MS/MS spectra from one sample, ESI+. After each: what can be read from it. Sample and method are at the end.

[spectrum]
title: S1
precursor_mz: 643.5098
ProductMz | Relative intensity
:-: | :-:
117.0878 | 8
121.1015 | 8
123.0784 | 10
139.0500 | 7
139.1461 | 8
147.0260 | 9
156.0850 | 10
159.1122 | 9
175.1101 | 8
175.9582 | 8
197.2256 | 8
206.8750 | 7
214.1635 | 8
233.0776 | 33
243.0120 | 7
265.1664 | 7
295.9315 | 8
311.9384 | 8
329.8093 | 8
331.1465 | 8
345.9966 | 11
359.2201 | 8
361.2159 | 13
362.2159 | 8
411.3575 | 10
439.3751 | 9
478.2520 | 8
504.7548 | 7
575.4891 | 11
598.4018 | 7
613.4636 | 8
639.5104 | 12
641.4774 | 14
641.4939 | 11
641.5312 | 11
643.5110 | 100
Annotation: Low-mass fragments fit 139.0500 C6H7N2O2+, 121.1015 C9H13+. RT 577 s.

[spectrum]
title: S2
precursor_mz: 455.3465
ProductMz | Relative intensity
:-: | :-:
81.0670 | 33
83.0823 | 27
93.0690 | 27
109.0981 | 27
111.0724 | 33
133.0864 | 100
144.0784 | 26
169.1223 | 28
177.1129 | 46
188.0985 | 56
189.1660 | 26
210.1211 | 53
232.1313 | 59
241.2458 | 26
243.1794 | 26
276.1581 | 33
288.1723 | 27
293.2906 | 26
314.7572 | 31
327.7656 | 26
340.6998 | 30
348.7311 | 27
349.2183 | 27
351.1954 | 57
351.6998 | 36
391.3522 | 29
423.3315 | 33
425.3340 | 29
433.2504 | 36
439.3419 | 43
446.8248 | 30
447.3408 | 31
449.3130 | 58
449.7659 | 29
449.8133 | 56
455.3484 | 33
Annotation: Neutral losses: CH2O to 425.3340. Low-mass fragments fit 169.1223 C10H17O2+, 133.0864 C6H13O3+. Commonly read as 133.0864 (polyethylene glycol unit), though other structures fit. RT 445 s.

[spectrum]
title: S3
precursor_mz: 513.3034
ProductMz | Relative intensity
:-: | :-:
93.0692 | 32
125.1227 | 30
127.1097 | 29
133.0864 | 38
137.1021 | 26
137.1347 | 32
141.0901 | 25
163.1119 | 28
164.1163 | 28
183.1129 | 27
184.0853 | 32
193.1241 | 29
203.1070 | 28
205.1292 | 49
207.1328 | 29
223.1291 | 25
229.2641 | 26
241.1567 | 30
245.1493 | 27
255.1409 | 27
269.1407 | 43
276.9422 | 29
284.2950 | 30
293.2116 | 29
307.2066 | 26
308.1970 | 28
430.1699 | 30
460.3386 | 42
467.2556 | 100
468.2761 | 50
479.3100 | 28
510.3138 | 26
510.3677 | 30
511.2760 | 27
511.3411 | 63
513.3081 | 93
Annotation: Low-mass fragments fit 163.1119 C11H15O+, 133.0864 C6H13O3+, 93.0692 C7H9+. Commonly read as 133.0864 (polyethylene glycol unit), though other structures fit. RT 342 s.

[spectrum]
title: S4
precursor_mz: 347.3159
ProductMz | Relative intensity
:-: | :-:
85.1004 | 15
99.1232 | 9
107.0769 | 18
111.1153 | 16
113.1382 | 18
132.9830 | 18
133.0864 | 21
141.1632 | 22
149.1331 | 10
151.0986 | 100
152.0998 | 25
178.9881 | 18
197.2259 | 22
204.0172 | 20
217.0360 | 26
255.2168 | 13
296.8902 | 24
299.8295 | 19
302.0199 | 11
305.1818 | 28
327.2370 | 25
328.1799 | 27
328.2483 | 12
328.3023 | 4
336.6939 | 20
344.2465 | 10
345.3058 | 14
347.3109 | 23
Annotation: Best ion formula, uncertain: C20H43O4+. This ion alone may not settle the call. Some main peaks are unassigned, so the spectrum may be mixed. RT 460 s.

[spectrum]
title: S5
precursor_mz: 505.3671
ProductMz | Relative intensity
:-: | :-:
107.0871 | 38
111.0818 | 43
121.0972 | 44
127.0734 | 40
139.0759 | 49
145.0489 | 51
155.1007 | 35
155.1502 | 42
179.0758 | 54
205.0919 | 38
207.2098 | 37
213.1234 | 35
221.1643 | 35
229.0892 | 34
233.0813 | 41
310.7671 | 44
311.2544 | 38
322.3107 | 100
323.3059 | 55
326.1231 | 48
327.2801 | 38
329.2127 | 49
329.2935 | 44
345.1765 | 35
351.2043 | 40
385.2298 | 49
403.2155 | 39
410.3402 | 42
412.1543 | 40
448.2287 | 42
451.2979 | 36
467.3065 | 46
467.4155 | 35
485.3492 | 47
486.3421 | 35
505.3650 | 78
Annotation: Best ion formula, uncertain: C26H53N2O5S+. A better scan would help confirm this. RT 368 s.

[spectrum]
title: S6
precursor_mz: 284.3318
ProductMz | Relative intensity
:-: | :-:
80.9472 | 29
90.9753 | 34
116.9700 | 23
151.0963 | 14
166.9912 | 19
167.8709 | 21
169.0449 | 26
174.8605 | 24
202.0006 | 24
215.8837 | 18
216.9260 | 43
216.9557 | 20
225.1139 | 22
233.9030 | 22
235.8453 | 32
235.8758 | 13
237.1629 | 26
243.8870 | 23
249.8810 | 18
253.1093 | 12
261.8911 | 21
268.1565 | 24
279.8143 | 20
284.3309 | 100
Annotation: Best ion formula, uncertain: C19H42N+. This spectrum alone may not be enough to confirm it. Some main peaks are unassigned, so the spectrum may be mixed. RT 571 s.

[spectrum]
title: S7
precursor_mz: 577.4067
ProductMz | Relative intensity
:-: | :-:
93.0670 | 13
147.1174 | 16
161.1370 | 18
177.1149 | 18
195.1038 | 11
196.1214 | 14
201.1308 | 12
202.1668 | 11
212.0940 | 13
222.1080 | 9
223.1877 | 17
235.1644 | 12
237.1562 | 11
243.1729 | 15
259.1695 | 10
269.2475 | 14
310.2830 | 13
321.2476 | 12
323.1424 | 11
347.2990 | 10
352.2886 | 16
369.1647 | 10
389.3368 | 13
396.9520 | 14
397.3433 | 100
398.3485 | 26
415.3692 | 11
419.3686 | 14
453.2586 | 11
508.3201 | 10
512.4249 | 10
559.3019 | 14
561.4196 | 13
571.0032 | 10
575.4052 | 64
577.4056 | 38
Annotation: Neutral losses: C6H12O6 to 397.3433. Low-mass fragments fit 147.1174 C11H15+. RT 435 s.

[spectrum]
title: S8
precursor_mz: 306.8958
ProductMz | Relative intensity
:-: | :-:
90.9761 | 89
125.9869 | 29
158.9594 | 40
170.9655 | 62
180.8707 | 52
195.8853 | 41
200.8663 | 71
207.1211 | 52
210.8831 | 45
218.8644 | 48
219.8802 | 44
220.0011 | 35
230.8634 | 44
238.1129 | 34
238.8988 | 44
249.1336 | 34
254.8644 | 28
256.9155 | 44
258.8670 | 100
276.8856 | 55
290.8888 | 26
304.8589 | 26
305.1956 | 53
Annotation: Reads as inorganic or metal-containing ion. RT 597 s.

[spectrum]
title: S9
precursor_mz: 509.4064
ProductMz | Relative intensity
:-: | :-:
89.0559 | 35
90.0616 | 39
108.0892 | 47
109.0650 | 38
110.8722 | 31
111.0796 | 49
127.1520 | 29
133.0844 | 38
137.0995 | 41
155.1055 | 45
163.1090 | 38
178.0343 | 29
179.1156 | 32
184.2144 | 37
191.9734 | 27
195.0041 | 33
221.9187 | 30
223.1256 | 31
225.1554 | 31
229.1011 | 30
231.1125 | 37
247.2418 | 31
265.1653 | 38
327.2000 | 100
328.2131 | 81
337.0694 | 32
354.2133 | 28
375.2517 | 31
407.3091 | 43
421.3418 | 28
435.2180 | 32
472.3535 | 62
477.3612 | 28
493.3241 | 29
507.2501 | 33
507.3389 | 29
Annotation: Best ion formula, uncertain: C27H57O8+. This spectrum alone may not be enough to confirm it. Some main peaks are unassigned, so the spectrum may be mixed. RT 429 s.

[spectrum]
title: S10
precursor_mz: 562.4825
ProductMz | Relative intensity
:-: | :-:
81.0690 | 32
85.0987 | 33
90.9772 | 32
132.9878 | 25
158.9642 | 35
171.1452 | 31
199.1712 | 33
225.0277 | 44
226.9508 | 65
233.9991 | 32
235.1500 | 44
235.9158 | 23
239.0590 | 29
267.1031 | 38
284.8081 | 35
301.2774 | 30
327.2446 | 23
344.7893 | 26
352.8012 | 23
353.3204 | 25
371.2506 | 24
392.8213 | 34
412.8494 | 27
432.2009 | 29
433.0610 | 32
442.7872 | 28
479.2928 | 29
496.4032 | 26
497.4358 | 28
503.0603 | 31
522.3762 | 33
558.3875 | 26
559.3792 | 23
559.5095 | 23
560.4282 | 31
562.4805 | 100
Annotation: Best ion formula, uncertain: C33H65NNaO4+. This ion alone may not settle the call. Some main peaks are unassigned, so the spectrum may be mixed. RT 586 s.

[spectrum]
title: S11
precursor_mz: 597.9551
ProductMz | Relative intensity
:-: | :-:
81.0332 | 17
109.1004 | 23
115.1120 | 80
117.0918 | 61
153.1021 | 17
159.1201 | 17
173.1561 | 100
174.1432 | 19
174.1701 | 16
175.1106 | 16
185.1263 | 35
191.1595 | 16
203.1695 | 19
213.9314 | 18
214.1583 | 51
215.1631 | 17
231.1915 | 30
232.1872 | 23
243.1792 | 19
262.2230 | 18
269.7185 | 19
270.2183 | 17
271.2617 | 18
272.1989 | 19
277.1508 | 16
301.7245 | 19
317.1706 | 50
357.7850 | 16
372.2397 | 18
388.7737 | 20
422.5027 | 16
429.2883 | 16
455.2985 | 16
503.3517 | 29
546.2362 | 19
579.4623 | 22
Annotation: Low-mass fragments fit 153.1021 C8H13N2O+, 115.1120 C7H15O+, 81.0332 C5H5O+. RT 552 s.

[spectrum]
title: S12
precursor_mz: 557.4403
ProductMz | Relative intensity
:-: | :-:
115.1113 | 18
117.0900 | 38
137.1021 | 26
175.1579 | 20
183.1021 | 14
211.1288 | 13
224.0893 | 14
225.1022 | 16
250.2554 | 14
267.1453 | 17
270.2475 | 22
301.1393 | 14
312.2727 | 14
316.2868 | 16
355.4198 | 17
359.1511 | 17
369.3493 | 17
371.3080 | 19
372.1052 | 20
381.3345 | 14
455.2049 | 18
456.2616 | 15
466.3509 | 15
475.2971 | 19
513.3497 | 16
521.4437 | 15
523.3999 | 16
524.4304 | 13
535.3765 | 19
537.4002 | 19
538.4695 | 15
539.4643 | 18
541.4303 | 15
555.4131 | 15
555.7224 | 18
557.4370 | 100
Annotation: Best ion formula, uncertain: C30H62NaO7+. This ion alone may not settle the call. Some main peaks are unassigned, so the spectrum may be mixed. RT 535 s.

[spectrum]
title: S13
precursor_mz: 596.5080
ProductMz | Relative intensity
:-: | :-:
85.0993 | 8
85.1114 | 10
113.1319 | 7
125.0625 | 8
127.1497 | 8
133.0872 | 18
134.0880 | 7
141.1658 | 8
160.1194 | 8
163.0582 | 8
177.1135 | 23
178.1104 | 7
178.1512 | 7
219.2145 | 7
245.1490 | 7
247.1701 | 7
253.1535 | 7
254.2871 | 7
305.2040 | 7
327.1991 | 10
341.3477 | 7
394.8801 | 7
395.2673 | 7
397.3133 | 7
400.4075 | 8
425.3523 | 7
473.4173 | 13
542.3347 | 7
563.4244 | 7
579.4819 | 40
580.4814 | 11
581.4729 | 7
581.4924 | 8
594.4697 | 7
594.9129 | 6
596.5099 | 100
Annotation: Neutral losses: NH3 to 579.4819. Low-mass fragments fit 113.1319 C8H17+. RT 531 s.

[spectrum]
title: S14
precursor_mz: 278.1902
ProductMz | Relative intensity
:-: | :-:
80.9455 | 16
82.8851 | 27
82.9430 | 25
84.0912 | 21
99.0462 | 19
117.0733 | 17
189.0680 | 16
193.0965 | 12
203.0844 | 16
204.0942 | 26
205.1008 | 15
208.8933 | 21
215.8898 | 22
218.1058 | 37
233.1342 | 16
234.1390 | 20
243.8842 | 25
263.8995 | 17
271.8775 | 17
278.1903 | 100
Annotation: The ion is C20H24N+. A better scan would help confirm this. Some main peaks are unassigned, so the spectrum may be mixed. RT 585 s.

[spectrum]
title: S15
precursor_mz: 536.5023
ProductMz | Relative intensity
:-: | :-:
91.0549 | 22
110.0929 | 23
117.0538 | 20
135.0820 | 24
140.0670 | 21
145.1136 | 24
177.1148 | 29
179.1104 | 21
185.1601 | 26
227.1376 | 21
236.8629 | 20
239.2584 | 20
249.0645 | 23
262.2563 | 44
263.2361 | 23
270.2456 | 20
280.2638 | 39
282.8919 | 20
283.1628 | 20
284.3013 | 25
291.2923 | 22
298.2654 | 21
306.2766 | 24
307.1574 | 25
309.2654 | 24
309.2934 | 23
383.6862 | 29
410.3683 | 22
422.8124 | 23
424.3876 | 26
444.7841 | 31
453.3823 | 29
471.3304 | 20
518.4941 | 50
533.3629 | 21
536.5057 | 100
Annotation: Best ion formula, uncertain: C34H66NO3+. A better scan would help confirm this. RT 560 s.

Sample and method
Organism: Homo sapiens
Acquired on: maXis
Sample metadata: method: C18 reverse phase, ESI positive, maXis; clinical group: healthy; material: skin swab; extract: ethanol-water (1:1)
Title: Metabolites of psoriasis vs healthy skin Pilot study
